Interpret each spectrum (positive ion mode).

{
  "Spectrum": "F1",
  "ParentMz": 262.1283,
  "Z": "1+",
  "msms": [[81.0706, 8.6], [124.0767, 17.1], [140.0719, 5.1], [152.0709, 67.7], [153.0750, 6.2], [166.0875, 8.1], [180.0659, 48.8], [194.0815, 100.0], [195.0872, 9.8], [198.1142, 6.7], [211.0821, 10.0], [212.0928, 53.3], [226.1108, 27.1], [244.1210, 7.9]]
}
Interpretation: Tentatively Mycosporine serinol, COC1=C(NC(CO)CO)CC(O)(CO)CC1=O or a related isomer (C11H19NO6, [M+H]+). It comes off at 6.2 min.
Possible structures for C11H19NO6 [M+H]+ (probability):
- Mycosporine serinol, COC1=C(NC(CO)CO)CC(O)(CO)CC1=O: 0.46
- other: 0.54
Annotated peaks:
- 212.0928 = C10H14NO4+ (loss of CH6O2)
- 194.0815 = C10H12NO3+ (loss of CH8O3)
- 180.0659 = C9H10NO3+ (loss of C2H10O3)
- 152.0709 = C8H10NO2+
- 124.0767 = C7H10NO+
- 81.0706 = C6H9+

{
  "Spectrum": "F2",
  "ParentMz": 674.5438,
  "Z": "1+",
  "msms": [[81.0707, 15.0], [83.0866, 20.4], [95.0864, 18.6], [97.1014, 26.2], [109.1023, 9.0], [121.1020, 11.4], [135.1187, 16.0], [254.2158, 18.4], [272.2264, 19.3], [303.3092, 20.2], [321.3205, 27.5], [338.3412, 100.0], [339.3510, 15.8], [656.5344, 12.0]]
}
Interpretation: Neutral losses: H2O to 656.5344. Fragments with one fitting formula: 121.1020 C9H13+, 109.1023 C8H13+, 97.1014 C7H13+, 95.0864 C7H11+, 83.0866 C6H11+, 81.0707 C6H9+. Formula: undetermined. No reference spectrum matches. It comes off at 6.2 min.

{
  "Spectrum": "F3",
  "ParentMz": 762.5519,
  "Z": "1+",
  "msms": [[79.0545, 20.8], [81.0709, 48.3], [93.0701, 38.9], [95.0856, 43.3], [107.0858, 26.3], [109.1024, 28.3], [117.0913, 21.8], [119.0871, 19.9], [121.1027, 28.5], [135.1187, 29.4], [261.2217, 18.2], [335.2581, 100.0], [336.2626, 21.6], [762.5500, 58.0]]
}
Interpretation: Fragments with one fitting formula: 107.0858 C8H11+, 95.0856 C7H11+, 93.0701 C7H9+, 81.0709 C6H9+, 79.0545 C6H7+. Formula: undetermined. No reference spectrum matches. It comes off at 6.3 min.

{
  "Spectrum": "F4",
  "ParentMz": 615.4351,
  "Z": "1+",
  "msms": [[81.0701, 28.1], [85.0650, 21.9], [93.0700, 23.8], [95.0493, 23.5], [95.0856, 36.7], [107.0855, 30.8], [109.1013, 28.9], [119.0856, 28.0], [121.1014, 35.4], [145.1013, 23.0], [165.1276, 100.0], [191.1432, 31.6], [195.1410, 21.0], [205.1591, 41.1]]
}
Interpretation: Fragments with one fitting formula: 145.1013 C11H13+, 121.1014 C9H13+, 119.0856 C9H11+, 109.1013 C8H13+, 107.0855 C8H11+, 95.0856 C7H11+, 93.0700 C7H9+, 81.0701 C6H9+. Formula: undetermined. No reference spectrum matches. It comes off at 6.5 min.

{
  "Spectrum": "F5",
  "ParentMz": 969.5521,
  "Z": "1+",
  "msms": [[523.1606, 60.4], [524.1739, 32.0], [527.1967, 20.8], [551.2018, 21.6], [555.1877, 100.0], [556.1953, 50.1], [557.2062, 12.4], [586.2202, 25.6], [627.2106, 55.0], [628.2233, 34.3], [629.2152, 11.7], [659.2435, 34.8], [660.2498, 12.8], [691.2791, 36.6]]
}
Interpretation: Formula: undetermined. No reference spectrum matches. It comes off at 6.5 min.

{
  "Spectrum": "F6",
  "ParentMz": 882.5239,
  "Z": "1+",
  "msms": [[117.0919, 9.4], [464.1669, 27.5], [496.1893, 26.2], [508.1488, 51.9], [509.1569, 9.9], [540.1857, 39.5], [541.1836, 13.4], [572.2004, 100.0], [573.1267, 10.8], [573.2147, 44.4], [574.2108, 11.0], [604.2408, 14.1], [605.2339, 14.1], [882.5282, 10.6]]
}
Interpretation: Fragments with one fitting formula: 117.0919 C6H13O2+. Formula: undetermined. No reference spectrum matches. It comes off at 6.5 min.

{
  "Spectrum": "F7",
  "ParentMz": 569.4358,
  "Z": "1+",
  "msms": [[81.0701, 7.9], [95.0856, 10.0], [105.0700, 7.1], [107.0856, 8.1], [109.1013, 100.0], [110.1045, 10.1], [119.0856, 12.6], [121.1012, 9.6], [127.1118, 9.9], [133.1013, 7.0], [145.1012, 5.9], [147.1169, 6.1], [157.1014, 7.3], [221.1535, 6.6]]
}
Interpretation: C40H57O2+; most likely C40H56O2 as [M+H]+. No structure assigned. Class: Prenol lipids. This scan alone may not settle the call. It comes off at 6.5 min.
Possible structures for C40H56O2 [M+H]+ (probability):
- Zeaxanthin, CC(C=CC=C(C)C=CC1=C(C)CC(O)CC1(C)C)=CC=CC=C(C)C=CC=C(C)C=CC1=C(C)CC(O)CC1(C)C: 0.26
- CC(C=CC=C(C)C=CC1=C(C)CCCC1(C)C)=CC=CC=C(C)C=CC=C(C)C1=CC2C(C)(C)CC(O)CC2(C)O1: 0.04
- Cryptocapsin, CC(C=CC=C(C)C=CC(=O)C1(C)CC(O)CC1(C)C)=CC=CC=C(C)C=CC=C(C)C=CC1=C(C)CCCC1(C)C: 0.03
- other: 0.67
Annotated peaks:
- 221.1535 = C14H21O2+
- 157.1014 = C12H13+
- 147.1169 = C11H15+
- 145.1012 = C11H13+
- 133.1013 = C10H13+
- 127.1118 = C8H15O+
- 121.1012 = C9H13+
- 119.0856 = C9H11+
- 109.1013 = C8H13+
- 107.0856 = C8H11+
- 105.0700 = C8H9+
- 95.0856 = C7H11+
- 81.0701 = C6H9+

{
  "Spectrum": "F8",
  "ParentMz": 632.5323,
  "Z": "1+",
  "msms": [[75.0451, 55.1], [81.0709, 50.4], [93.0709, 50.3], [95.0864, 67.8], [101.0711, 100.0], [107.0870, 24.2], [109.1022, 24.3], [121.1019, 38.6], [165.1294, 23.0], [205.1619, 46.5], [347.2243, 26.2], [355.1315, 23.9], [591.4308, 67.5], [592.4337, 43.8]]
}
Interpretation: Fragments with one fitting formula: 121.1019 C9H13+, 109.1022 C8H13+, 101.0711 C4H9N2O+, 95.0864 C7H11+, 93.0709 C7H9+, 81.0709 C6H9+, 75.0451 C3H7O2+. Formula: undetermined. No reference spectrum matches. It comes off at 6.6 min.

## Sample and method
Sample origin: Zea mays with Bacillus subtilis
MS platform: Q-Exactive
Preparation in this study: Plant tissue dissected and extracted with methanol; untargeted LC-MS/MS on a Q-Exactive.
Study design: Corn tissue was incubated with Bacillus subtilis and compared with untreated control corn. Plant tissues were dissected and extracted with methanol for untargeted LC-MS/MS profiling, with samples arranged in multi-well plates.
Extract: methanol
Material: corn plant tissue
Treatment: Bacillus subtilis inoculation
Title: Corn-Bacillus Interaction V
MassIVE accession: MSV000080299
